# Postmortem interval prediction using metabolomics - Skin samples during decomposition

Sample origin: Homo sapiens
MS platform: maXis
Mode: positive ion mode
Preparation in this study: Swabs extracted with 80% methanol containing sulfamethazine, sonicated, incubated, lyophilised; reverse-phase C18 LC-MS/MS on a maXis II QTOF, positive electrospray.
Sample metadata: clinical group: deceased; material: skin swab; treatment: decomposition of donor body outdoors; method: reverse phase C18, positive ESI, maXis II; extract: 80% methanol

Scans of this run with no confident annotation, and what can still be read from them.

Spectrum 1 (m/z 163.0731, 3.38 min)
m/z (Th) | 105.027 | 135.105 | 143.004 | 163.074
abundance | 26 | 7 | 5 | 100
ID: The ion is C10H11O2+. A better scan would help confirm this.

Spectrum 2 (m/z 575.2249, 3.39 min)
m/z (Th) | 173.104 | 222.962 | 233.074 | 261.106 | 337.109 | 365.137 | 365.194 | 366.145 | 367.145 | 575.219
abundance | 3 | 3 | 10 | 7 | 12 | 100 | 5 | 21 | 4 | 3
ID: Likely formula C31H36O9 ([M+Na]+, ion C31H36NaO9+). A better scan would help confirm this. Confidence 0.73.
Peak formulas, by exact mass: 337.109: C20H17O5+

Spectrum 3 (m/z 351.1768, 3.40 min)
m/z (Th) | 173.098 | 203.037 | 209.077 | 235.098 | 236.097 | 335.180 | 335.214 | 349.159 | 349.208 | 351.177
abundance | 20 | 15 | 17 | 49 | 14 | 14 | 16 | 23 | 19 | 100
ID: Formula candidates: C14H27N2O8+ (54% of fragment height).

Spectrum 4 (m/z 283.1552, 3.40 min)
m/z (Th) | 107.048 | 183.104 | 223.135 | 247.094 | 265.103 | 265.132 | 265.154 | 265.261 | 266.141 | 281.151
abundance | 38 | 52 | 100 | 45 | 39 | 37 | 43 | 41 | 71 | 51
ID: Neutral losses: C2H4O2 to 223.135.

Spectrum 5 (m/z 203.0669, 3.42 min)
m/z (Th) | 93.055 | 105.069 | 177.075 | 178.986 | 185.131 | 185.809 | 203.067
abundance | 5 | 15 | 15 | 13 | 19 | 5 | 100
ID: Ion formula probably C10H12NaO3+. Another ion of the same compound would help confirm this.

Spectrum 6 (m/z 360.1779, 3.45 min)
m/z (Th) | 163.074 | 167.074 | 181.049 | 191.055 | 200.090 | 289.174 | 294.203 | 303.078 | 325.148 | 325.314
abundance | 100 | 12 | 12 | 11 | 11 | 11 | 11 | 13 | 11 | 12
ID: Likely formula C20H25NO5 ([M+H]+, ion C20H26NO5+). A better scan would help confirm this. Confidence 0.76.
Peak formulas, by exact mass: 163.074: C10H11O2+; 181.049: C9H9O4+; 200.090: C9H14NO4+

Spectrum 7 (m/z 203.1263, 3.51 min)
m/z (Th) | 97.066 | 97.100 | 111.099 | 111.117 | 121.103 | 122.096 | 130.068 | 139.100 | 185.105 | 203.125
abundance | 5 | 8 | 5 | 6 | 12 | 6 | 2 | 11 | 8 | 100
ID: By mass alone: 111.117 C8H15+, 97.100 C7H13+.

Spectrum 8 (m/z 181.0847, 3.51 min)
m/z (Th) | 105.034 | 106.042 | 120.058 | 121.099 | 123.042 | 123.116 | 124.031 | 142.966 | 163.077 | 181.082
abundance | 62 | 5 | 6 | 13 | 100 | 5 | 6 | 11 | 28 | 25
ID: The ion is C10H13O3+. A better scan would help confirm this.

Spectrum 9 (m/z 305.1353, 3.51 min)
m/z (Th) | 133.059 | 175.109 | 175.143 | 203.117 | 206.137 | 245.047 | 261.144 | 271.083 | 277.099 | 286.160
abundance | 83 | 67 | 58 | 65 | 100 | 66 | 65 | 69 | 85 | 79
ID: Neutral losses: CO2 to 261.144.

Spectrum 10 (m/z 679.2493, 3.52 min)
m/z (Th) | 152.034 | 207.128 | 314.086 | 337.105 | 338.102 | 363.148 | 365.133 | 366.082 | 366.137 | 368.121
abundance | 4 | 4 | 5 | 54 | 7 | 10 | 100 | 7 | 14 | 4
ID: Ion formula probably C35H35N8O5S+. A better scan would help confirm this. Confidence 0.61.
Peak formulas, by exact mass: 152.034: C7H6NO3+; 207.128: C7H19N4OS+
Candidates for C35H34N8O5S [M+H]+, with the chance of each: [C-]#[N+]C(=Cc1cc2c(s1)-c1ccc(N(C)CCOC(=O)NCc3ccc(COc4nc(N)nc5nc[nH]c45)cc3)cc1C2(C)C)C(=O)OC (0.16); COC(=O)C(C#N)=Cc1cc2c(s1)-c1ccc(N(C)CCOC(=O)NCc3ccc(COc4nc(N)nc5nc[nH]c45)cc3)cc1C2(C)C (0.09); none of these (0.75)

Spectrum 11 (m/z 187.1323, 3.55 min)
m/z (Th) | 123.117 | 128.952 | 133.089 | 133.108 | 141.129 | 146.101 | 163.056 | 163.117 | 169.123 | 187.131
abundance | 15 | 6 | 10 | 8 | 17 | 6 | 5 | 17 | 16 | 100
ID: Likely formula C10H18O3 ([M+H]+, ion C10H19O3+).

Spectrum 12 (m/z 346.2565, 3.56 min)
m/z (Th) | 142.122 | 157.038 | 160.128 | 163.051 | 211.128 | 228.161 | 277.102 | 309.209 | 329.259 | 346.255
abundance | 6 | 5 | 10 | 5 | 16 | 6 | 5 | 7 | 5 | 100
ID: Ion formula probably C18H36NO5+. A better scan would help confirm this.

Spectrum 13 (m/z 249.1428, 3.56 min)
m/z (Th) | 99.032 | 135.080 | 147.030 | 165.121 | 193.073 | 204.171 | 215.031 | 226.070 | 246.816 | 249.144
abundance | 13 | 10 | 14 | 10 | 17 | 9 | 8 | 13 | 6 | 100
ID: Ion formula probably C13H22NaO3+. Another ion of the same compound would help confirm this.

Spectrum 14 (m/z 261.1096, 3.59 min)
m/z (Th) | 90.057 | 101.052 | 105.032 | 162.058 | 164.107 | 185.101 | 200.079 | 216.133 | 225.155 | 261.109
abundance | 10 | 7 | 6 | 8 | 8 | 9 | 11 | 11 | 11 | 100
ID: Ion formula probably C13H18NaO4+. Another ion of the same compound would help confirm this.

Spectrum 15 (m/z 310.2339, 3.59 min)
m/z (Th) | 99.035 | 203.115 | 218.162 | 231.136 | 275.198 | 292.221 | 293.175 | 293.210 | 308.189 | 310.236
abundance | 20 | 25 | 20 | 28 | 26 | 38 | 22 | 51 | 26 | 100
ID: Ion formula probably C18H32NO3+. A better scan would help confirm this.

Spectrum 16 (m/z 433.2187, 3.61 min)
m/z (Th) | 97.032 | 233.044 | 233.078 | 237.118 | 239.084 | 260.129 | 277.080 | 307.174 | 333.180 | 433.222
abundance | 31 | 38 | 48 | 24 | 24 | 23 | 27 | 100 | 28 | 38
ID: The ion is C24H33O7+. A better scan would help confirm this. Some main peaks are unassigned, so the spectrum may be mixed.

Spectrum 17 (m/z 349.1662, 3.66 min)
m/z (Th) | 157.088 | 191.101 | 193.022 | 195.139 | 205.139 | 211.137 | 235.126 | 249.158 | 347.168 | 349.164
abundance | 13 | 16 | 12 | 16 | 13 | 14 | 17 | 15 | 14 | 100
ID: Ion formula probably C19H25O6+. This spectrum alone may not be enough to confirm it.

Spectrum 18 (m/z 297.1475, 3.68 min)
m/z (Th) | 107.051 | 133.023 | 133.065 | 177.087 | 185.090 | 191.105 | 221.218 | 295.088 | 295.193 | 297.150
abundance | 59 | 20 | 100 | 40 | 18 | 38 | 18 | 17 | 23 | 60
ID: Ion formula probably C19H21O3+.

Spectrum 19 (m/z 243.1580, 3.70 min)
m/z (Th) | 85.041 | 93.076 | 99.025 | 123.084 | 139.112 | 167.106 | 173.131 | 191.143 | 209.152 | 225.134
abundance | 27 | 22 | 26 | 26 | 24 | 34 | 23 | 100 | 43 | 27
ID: Ion formula probably C13H23O4+. A better scan would help confirm this. Some main peaks are unassigned, so the spectrum may be mixed.

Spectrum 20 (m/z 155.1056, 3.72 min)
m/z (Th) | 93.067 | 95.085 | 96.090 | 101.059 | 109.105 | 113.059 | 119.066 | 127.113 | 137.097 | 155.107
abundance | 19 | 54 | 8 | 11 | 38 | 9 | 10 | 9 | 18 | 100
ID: The ion is C9H15O2+. A better scan would help confirm this. Confidence 0.98.
Peak formulas, by exact mass: 95.085: C7H11+; 101.059: C5H9O2+; 113.059: C6H9O2+; 127.113: C8H15O+; 137.097: C9H13O+; 155.107: C9H15O2+ precursor
Candidates for C9H14O2 [M+H]+, with the chance of each: Godecke, O=C1CC2(CCCCC2)CO1 (0.12); Octahydrocoumarin, trans-(-)-, O=C1CCC2CCCCC2O1 (0.10); 5-(1-methylcyclobutyl)oxolan-2-one, CC1(C2CCC(=O)O2)CCC1 (0.05); none of these (0.73)

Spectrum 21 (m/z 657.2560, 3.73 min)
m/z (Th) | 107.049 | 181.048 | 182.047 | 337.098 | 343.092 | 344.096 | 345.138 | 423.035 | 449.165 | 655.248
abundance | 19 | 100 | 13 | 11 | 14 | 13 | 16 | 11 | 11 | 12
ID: Likely formula C34H40O13 ([M+H]+, ion C34H41O13+). A better scan would help confirm this. Confidence 0.72.
Peak formulas, by exact mass: 107.049: C7H7O+; 181.048: C9H9O4+; 345.138: C12H25O11+; 449.165: C19H29O12+

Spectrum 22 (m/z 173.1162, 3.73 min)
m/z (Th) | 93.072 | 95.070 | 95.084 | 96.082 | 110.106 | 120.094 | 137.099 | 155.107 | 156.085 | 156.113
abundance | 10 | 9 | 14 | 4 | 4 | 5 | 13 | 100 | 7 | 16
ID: Likely formula C9H16O3 ([M+H]+, ion C9H17O3+). A better scan would help confirm this. Confidence 0.92.
Peak formulas, by exact mass: 95.084: C7H11+; 155.107: C9H15O2+
Candidates for C9H16O3 [M+H]+, with the chance of each: Hexacyclonate, O=C(O)CC1(CO)CCCCC1 (0.22); 6-(2-hydroxybutyl)oxan-2-one, CCC(O)CC1CCCC(=O)O1 (0.08); FA 9:1+1O, O=CCCCCCCCC(=O)O (0.07); 8-oxo-nonanoic acid, CC(=O)CCCCCCC(=O)O (0.06); none of these (0.57)

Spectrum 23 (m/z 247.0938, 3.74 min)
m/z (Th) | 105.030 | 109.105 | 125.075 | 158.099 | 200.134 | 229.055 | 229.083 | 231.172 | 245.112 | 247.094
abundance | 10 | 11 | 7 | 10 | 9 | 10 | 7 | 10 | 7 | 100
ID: Ion formula probably C12H16NaO4+. Another ion of the same compound would help confirm this.

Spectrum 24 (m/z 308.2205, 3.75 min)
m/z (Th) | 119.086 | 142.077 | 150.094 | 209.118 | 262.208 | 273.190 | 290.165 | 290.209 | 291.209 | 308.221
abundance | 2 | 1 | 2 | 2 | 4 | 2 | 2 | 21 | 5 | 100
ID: Ion formula probably C18H30NO3+. Confidence 0.60.
Peak formulas, by exact mass: 119.086: C9H11+; 209.118: C12H17O3+; 290.209: C18H28NO2+; 308.221: C18H30NO3+ precursor

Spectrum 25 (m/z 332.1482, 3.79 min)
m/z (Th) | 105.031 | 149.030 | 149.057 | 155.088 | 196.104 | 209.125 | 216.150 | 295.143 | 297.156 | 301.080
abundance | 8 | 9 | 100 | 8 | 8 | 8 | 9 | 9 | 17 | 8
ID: Ion formula probably C18H22NO5+. Some main peaks are unassigned, so the spectrum may be mixed.

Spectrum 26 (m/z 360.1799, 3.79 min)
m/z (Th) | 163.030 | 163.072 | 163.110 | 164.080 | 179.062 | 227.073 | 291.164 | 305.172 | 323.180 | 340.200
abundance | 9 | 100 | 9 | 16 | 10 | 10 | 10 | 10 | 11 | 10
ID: Ion formula probably C20H26NO5+. Some main peaks are unassigned, so the spectrum may be mixed.

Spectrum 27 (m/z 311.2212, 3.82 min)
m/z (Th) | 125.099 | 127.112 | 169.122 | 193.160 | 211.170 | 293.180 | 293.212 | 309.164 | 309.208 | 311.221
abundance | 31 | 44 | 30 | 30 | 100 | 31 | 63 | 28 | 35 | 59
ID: Ion formula probably C18H31O4+. Some main peaks are unassigned, so the spectrum may be mixed.

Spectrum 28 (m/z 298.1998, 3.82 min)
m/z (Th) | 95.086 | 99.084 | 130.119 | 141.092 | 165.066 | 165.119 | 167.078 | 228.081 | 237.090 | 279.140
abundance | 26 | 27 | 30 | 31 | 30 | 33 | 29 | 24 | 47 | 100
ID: Ion formula probably C16H28NO4+. A better scan would help confirm this. Some main peaks are unassigned, so the spectrum may be mixed.

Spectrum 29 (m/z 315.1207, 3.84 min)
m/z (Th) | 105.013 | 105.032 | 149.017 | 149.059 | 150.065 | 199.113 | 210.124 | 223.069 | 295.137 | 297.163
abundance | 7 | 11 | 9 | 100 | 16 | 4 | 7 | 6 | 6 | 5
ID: [M+H]+ of C18H18O5; a weak lead is Diethylene glycol dibenzoate, O=C(OCCOCCOC(=O)c1ccccc1)c1ccccc1 or something close to it. Confidence 0.58.
Peak formulas, by exact mass: 105.032: C7H5O+; 149.059: C9H9O2+; 199.113: C14H15O+
Candidates for C18H18O5 [M+H]+, with the chance of each: Diethylene glycol dibenzoate, O=C(OCCOCCOC(=O)c1ccccc1)c1ccccc1 (0.43); none of these (0.57)

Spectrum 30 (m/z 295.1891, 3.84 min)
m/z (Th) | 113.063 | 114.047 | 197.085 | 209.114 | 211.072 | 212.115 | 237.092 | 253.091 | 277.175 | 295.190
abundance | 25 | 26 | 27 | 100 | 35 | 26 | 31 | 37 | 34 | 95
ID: Ion formula probably C17H27O4+. A better scan would help confirm this. Some main peaks are unassigned, so the spectrum may be mixed.

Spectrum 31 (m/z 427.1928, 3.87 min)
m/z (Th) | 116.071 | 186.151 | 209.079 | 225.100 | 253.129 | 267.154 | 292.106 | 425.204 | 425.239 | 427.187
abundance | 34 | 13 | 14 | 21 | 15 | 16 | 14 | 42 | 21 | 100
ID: By mass alone: 116.071 C5H10NO2+.

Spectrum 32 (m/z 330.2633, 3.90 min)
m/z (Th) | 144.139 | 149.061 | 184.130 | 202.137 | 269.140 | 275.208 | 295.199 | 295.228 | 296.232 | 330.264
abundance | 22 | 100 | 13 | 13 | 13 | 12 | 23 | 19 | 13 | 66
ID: Likely formula C18H35NO4 ([M+H]+, ion C18H36NO4+). A better scan would help confirm this. Confidence 0.70.
Peak formulas, by exact mass: 144.139: C8H18NO+; 149.061: C9H9O2+; 295.228: C18H31O3+; 330.264: C18H36NO4+ precursor

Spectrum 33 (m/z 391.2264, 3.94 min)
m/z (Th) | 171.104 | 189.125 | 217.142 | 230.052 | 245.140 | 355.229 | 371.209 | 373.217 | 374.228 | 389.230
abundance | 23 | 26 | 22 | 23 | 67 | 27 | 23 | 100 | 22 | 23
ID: Neutral losses: H2O to 373.217. Formula candidates: C21H29F2N4O+ (77% of fragment height).

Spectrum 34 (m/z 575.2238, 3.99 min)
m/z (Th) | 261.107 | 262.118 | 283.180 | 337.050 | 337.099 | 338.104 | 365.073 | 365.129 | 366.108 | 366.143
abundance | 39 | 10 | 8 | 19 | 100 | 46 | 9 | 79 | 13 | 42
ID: Likely formula C31H36O9 ([M+Na]+, ion C31H36NaO9+).
